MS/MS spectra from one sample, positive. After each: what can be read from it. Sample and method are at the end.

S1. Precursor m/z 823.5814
(523.4737 | 100) <C33H63O4+>
(95.0856 | 76) <C7H11+>
(81.0700 | 64) <C6H9+>
(301.1154 | 52)
(84.0809 | 47) <C5H10N+>
(71.0857 | 46) <C5H11+>
(69.0703 | 45) <C5H9+>
(57.0704 | 41) <C4H9+>
(109.1013 | 39) <C8H13+>
(524.4763 | 39)
(97.1012 | 38) <C7H13+>
(83.0857 | 30) <C6H11+>
(123.1169 | 26) <C9H15+>
(85.1013 | 21) <C6H13+>
(67.0546 | 17) <C5H7+>
(129.1024 | 8) <C6H13N2O+>
(111.1171 | 8) <C8H15+>
(225.7451 | 6)
(299.2580 | 6) <C18H35O3+>
(99.0808 | 6) <C6H11O+>
(299.0722 | 6)
(188.8852 | 6)
(223.1577 | 6)
(492.0562 | 6)
(144.1438 | 6)
(151.1488 | 6) <C11H19+>
(270.8622 | 5)
(311.3490 | 5)
(281.7450 | 5)
(137.1330 | 5) <C10H17+>
(126.8668 | 4)
(86.0585 | 4)
Call: [M+H]+ of C42H83N2O11P; a weak lead is CCCCCCCCCCCCCCC(=O)OCC(COP(=O)(O)OCC(O)COC(=O)C(N)CCCCN)OC(=O)CCCCCCCCCCCCCC or something close to it. (p = 0.51). tR 7.0 min.
Chance of each structure for C42H83N2O11P [M+H]+: 0.21 CCCCCCCCCCCCCCC(=O)OCC(COP(=O)(O)OCC(O)COC(=O)C(N)CCCCN)OC(=O)CCCCCCCCCCCCCC; 0.06 CC(C)CCCCCCCCCCCC(=O)OCC(COP(=O)(O)OCC(O)COC(=O)C(N)CCCCN)OC(=O)CCCCCCCCCCCC(C)C (in silico); 0.73 not listed

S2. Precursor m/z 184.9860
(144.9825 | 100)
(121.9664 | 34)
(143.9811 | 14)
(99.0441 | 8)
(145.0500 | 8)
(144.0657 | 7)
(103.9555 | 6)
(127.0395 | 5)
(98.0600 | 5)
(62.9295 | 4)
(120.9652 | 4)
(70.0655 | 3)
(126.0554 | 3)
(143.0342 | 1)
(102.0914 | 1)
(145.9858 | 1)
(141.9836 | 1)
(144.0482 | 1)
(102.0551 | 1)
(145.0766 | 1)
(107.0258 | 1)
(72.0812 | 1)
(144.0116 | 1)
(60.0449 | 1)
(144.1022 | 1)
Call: Reads as inorganic or metal-containing ion. (p = 0.80). tR 7.0 min.

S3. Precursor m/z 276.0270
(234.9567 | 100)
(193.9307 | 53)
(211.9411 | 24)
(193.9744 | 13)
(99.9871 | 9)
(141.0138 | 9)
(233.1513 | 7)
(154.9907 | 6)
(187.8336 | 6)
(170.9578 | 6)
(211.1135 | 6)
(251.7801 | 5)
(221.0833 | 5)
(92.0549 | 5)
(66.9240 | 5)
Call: Reads as inorganic or metal-containing ion. (p = 0.65). tR 7.2 min.

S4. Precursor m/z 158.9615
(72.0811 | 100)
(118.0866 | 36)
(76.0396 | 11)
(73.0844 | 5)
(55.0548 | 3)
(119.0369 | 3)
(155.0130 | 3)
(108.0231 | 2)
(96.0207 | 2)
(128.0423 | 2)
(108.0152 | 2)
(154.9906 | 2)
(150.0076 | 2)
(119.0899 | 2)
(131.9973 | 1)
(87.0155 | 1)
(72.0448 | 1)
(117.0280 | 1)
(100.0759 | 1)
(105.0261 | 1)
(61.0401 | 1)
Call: Unassigned. tR 7.3 min.

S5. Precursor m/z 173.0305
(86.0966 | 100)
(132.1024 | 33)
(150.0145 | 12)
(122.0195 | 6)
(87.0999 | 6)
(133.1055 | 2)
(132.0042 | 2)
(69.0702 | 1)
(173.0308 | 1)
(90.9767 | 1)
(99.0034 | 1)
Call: Unknown. tR 8.1 min.

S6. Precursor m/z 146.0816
(64.0162 | 100)
(90.0196 | 27) <C2H4NO3+>
(118.0654 | 20)
(83.0131 | 19) <C4H3O2+>
(81.0146 | 18)
(92.0182 | 17)
(140.9517 | 15)
(91.0104 | 13)
(146.0815 | 11) <precursor>
(128.0711 | 11) <C6H10NO2+>
(123.9646 | 5)
(100.0474 | 5)
(100.0758 | 4) <C5H10NO+>
(86.0602 | 4) <C4H8NO+>
(84.0810 | 4)
(81.0337 | 4)
(102.0207 | 4)
(64.9552 | 3)
(60.9581 | 3)
(124.0154 | 3)
(60.0448 | 3)
(107.9191 | 3)
(100.1122 | 3)
(86.0965 | 3)
(101.0176 | 3)
(111.8705 | 3)
(93.0154 | 3)
(103.0286 | 3)
(69.0702 | 3)
(53.8993 | 2)
Call: Ion formula probably C6H12NO3+. (p = 0.52). tR 8.3 min.

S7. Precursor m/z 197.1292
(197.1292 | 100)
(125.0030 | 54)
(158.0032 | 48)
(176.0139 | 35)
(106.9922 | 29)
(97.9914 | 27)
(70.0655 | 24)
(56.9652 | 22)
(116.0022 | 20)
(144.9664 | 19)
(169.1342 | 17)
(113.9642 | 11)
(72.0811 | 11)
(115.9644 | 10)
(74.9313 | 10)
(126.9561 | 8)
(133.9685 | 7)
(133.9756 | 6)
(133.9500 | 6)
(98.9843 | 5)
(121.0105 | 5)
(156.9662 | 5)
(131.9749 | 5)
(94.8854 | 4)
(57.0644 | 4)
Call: Losses from the precursor: CO to 169.1342. Small ions: 169.1342 C9H17N2O+, 72.0811 C4H10N+, 70.0655 C4H8N+. Possible markers: 70.0655 (proline immonium). tR 8.5 min.

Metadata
Organism or sample type: Staphylococcus aureus
Acquired on: Q Exactive
Preparation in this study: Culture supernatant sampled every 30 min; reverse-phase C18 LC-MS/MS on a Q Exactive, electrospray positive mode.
Time: 90 min
Medium: RPMI + 10% LB
Material: culture supernatant
Method: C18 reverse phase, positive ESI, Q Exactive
Strain: USA300
Data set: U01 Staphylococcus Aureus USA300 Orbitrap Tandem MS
Keywords: RPMI, CA-MHB, Exometabolomics
